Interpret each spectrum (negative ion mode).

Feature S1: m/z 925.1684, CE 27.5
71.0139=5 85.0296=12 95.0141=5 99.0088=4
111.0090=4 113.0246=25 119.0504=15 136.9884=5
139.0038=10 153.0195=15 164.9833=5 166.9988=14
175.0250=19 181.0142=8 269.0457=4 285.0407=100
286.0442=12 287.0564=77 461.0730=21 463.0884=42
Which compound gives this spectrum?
Fragments with one fitting formula: 113.0246 C5H5O3-, 95.0141 C5H3O2-, 85.0296 C4H5O2-. Often a marker: 113.0246 (hexuronic acid or hexose fragment); isomers are possible.

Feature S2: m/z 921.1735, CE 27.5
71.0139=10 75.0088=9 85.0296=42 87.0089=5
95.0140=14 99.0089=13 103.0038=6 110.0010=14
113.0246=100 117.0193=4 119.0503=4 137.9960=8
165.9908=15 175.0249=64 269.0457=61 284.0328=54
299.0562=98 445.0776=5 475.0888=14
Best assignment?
Fragments with one fitting formula: 113.0246 C5H5O3-, 103.0038 C3H3O4-, 99.0089 C4H3O3-, 95.0140 C5H3O2-, 87.0089 C3H3O3-, 85.0296 C4H5O2-, 75.0088 C2H3O3-, 71.0139 C3H3O2-. Often a marker: 113.0246 (hexuronic acid or hexose fragment); isomers are possible.

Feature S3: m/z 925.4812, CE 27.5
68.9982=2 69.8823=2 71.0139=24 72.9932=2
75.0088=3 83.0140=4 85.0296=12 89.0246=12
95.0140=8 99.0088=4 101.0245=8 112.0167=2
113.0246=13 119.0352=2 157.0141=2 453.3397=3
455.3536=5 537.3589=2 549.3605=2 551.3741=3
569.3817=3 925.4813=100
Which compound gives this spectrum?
Main product ions: 113.0246 C5H5O3-, 71.0139 C3H3O2-. [M-H]- of C47H74O18; a weak lead is CC1(C)CCC2(C(=O)O)CCC3(C)C(=CCC4C5(C)CCC(OC6OC(C(=O)O)C(O)C(OC7OCC(O)C(O)C7O)C6OC6OC(CO)C(O)C(O)C6O)C(C)(C)C5CCC43C)C2C1 or something close to it.

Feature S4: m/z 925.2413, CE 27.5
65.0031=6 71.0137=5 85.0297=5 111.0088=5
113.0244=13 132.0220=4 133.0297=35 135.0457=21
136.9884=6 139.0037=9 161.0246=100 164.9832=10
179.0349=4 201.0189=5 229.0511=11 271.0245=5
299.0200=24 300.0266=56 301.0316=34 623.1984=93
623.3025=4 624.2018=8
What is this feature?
Peaks explained: 623.1984 C29H35O15-, 229.0511 C13H9O4-, 161.0246 C9H5O3-, 135.0457 C8H7O2-, 133.0297 C8H5O2-, 113.0244 C5H5O3-. Best ion formula, uncertain: C44H45O22-.

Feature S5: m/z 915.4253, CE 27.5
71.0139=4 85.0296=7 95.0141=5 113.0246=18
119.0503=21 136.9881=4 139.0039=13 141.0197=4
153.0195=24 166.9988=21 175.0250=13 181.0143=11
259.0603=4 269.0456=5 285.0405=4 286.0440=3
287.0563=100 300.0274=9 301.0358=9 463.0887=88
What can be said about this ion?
Fragments with one fitting formula: 113.0246 C5H5O3-, 85.0296 C4H5O2-. Often a marker: 113.0246 (hexuronic acid or hexose fragment); isomers are possible.

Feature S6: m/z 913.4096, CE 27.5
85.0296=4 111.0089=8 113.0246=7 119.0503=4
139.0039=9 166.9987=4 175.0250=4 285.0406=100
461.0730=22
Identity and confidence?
Fragments with one fitting formula: 113.0246 C5H5O3-, 111.0089 C5H3O3-.

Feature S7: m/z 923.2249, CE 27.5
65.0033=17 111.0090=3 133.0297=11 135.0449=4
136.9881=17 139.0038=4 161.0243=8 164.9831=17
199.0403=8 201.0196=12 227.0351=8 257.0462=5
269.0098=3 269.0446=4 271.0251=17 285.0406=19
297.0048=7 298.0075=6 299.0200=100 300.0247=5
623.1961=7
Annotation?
Fragment formulas: 285.0406 C15H9O6-, 65.0033 C4HO-. Best ion formula, uncertain: C44H43O22-.

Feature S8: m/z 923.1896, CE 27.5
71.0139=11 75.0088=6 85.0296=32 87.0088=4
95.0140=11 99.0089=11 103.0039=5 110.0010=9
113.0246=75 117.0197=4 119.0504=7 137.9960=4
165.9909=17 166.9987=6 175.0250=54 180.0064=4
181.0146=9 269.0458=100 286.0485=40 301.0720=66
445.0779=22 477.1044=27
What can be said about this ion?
Fragments with one fitting formula: 113.0246 C5H5O3-, 103.0039 C3H3O4-, 99.0089 C4H3O3-, 95.0140 C5H3O2-, 85.0296 C4H5O2-, 75.0088 C2H3O3-, 71.0139 C3H3O2-. Often a marker: 113.0246 (hexuronic acid or hexose fragment); isomers are possible.

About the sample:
Organism listed for the study: Scutellaria barbata
MS platform: Q Exactive
Study: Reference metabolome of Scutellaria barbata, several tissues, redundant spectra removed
